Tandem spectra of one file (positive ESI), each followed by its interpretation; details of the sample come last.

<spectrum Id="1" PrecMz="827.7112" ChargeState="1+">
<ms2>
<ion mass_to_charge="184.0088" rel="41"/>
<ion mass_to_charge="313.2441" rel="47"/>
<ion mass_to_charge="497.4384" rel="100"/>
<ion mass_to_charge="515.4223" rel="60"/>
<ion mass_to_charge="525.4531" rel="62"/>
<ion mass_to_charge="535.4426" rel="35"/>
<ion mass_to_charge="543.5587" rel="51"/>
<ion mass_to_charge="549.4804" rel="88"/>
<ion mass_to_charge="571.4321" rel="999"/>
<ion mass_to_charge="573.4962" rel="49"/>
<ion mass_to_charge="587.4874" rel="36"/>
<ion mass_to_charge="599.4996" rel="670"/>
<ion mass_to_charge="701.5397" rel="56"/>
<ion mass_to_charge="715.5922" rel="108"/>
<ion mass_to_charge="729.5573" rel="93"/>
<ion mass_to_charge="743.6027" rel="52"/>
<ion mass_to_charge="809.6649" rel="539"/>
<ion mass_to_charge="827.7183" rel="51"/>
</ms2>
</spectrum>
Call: Tentative composition C53H95O6+. Retention time: 24.6 min.

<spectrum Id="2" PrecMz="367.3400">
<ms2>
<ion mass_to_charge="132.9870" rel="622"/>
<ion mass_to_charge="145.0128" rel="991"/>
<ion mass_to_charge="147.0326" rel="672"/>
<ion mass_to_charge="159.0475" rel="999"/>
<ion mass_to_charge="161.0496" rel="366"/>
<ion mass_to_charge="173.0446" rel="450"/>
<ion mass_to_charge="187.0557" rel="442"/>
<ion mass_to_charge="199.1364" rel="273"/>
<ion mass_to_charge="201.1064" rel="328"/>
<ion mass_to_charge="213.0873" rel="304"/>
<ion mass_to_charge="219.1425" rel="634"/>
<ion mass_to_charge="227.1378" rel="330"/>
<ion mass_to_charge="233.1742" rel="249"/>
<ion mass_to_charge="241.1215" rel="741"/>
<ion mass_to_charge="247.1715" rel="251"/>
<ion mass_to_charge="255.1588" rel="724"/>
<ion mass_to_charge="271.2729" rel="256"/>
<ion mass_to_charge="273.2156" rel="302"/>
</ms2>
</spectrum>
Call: No formula scored well. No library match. Retention time: 24.7 min.

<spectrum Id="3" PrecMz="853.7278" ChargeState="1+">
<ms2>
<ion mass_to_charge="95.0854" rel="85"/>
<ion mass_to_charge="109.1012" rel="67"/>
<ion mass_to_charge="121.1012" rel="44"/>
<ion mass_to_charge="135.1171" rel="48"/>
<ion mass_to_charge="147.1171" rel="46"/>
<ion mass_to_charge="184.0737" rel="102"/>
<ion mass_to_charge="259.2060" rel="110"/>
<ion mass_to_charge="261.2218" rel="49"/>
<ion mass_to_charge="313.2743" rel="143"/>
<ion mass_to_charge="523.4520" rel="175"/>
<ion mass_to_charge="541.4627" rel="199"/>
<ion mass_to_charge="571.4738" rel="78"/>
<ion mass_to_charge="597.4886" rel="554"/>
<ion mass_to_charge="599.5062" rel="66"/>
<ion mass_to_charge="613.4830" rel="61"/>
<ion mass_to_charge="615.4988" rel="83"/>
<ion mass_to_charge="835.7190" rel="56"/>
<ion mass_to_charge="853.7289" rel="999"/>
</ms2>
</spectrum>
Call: Tentative composition C55H97O6+. Retention time: 24.7 min.
Assigned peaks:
95.0854 C7H11+
109.1012 C8H13+
121.1012 C9H13+
135.1171 C10H15+
147.1171 C11H15+
184.0737 C9H12O4+•
259.2060 C18H27O+
261.2218 C18H29O+
313.2743 C19H37O3+
523.4520 C36H59O2+
541.4627 C36H61O3+
571.4738 C37H63O4+
597.4886 C39H65O4+
613.4830 C39H65O5+
615.4988 C39H67O5+
835.7190 C55H95O5+
853.7289 C55H97O6+ precursor

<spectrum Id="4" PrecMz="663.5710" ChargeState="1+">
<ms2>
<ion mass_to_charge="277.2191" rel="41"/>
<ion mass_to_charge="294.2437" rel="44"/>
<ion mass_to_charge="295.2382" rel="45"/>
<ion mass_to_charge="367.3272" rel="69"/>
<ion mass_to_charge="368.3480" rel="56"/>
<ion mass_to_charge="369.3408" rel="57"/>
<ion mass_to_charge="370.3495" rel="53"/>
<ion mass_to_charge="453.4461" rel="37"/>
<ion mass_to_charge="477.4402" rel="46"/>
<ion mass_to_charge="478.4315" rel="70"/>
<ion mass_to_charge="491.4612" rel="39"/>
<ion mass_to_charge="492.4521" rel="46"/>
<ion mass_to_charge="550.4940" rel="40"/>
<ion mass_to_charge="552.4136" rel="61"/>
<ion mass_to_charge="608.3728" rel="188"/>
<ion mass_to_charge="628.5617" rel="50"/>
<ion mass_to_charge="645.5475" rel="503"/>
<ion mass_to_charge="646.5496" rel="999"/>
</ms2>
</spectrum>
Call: Tentative composition C45H75O3+. This scan alone may not settle the call. Retention time: 25.1 min.

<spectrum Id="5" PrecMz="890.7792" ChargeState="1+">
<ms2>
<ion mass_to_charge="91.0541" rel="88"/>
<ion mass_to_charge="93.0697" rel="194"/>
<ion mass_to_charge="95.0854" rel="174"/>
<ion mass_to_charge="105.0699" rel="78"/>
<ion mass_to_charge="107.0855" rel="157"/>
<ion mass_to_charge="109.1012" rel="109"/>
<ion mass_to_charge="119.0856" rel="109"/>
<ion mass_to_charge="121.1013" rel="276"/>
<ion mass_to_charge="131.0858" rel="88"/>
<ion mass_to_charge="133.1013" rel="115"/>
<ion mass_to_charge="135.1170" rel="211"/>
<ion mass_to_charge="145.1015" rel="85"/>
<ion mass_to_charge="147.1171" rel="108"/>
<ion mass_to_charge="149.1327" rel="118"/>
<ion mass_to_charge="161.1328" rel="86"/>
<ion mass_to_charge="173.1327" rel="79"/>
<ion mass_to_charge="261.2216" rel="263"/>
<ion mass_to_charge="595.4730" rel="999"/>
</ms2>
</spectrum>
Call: Tentative composition C55H104NO7+. Another ion of the same compound would help confirm this. Retention time: 25.2 min.
Assigned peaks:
91.0541 C7H7+
93.0697 C7H9+
95.0854 C7H11+
105.0699 C8H9+
107.0855 C8H11+
109.1012 C8H13+
119.0856 C9H11+
121.1013 C9H13+
131.0858 C10H11+
133.1013 C10H13+
135.1170 C10H15+
145.1015 C11H13+
147.1171 C11H15+
149.1327 C11H17+
161.1328 C12H17+
173.1327 C13H17+
261.2216 C18H29O+

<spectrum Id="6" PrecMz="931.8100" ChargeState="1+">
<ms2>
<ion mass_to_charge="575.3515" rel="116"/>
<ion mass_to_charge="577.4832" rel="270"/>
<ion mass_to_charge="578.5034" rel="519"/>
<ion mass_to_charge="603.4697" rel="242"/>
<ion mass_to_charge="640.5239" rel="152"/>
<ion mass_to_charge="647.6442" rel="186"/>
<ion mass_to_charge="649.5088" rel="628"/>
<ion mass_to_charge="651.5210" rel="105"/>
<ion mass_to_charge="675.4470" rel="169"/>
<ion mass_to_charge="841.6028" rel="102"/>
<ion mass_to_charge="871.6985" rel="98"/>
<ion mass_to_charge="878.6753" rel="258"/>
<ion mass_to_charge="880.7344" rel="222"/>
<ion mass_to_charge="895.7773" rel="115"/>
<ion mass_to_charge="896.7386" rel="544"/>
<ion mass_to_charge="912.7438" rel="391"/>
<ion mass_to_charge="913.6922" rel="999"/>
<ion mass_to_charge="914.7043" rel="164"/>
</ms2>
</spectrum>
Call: Tentative composition C62H107O5+. This scan alone may not settle the call. Much of the strong signal is not assigned to this ion. Retention time: 25.3 min.

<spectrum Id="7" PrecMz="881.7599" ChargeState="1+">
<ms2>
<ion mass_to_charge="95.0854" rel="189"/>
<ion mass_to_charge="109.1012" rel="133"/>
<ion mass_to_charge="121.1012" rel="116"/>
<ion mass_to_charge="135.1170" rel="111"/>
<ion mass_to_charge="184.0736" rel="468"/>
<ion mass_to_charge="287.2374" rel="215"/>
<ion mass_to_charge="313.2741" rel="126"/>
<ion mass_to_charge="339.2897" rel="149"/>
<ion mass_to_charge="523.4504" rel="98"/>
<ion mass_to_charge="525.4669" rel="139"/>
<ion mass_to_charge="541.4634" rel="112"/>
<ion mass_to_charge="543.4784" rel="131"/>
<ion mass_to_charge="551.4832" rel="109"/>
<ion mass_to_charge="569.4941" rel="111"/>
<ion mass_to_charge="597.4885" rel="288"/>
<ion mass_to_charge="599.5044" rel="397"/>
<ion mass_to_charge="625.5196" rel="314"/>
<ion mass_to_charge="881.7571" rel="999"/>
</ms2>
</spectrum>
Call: By mass alone: 135.1170 C10H15+, 121.1012 C9H13+, 109.1012 C8H13+, 95.0854 C7H11+. No formula scored well. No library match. Retention time: 25.4 min.

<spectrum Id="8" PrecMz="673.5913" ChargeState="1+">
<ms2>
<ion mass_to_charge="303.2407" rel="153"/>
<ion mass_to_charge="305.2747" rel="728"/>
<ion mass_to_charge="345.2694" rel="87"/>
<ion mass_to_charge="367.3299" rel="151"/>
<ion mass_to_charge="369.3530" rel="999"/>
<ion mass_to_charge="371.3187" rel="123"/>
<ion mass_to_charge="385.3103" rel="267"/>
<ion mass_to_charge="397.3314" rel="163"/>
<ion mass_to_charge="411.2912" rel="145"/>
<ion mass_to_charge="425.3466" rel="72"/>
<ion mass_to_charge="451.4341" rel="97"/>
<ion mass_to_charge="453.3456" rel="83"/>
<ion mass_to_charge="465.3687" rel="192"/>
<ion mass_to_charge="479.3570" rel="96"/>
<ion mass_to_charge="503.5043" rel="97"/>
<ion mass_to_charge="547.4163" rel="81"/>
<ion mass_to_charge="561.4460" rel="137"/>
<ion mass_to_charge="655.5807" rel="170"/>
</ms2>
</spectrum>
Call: Probably CE 20:4, C47H76O2, as [M+H]+. Retention time: 25.5 min.

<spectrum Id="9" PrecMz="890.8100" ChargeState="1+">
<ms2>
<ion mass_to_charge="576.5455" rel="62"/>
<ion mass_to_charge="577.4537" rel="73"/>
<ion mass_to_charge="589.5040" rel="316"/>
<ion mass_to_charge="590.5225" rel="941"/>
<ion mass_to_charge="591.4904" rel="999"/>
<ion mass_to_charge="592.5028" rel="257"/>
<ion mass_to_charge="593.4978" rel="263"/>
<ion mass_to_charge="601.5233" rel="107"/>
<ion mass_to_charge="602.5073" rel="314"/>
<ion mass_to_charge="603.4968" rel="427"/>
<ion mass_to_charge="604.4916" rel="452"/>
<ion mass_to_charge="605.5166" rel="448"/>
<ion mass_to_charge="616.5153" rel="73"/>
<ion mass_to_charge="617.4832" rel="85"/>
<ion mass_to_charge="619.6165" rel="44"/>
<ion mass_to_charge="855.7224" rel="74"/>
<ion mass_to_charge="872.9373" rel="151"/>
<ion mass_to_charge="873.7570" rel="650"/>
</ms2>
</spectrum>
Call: Tentative composition C56H106NO6+. The selected precursor is its M+2 isotope peak. Retention time: 27.7 min.

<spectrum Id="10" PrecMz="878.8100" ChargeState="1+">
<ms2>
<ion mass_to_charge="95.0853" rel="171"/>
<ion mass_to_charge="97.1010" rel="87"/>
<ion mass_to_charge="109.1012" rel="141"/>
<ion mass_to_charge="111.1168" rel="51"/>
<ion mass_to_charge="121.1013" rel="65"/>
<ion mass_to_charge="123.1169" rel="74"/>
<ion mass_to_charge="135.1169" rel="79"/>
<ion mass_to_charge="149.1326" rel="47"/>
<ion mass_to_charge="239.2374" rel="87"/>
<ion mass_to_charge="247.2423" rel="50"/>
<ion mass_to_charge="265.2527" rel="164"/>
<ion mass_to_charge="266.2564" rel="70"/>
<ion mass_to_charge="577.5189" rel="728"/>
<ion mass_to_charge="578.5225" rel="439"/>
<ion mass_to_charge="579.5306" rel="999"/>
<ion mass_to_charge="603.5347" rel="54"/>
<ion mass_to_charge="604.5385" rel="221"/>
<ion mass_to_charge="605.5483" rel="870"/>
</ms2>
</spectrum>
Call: Tentative composition C55H106NO6+. The selected precursor is its M+2 isotope peak. Retention time: 29.1 min.

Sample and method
Source: Homo sapiens
Acquired on: LTQ Velos ETD
Study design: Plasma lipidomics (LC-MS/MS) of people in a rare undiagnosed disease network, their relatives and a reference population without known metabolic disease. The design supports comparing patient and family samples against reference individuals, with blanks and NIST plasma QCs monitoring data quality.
Method: LC-MS/MS lipidomics positive mode
Clinical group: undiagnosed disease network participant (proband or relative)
Material: blood plasma
Title: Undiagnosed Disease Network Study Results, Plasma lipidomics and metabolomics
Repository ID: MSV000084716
